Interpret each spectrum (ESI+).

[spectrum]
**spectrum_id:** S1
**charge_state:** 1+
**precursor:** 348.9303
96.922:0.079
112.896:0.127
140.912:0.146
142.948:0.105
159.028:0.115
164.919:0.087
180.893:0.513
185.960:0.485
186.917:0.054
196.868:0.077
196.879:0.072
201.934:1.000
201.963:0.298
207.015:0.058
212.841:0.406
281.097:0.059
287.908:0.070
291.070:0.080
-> Likely inorganic or metal-containing ion. Retention time: 19 s.

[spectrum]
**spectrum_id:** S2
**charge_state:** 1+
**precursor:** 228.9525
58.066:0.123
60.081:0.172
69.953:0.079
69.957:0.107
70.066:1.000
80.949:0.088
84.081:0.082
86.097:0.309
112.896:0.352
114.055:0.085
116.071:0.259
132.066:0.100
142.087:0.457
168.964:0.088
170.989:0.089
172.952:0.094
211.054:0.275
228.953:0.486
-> Unknown. Retention time: 19 s.

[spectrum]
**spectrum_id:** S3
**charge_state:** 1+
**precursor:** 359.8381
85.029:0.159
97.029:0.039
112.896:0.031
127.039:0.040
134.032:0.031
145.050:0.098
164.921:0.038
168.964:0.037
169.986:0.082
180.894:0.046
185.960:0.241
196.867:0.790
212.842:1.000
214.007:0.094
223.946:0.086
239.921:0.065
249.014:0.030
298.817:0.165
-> Likely inorganic or metal-containing ion. Retention time: 19 s.

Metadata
Sample origin: Mus musculus
Acquired on: Q Exactive Plus
Treatment: uninfected control
Health: healthy
Latitude and longitude as deposited: 35.19 N, 97.44 W
Method: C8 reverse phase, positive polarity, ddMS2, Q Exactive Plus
Material: lung tissue
Extract: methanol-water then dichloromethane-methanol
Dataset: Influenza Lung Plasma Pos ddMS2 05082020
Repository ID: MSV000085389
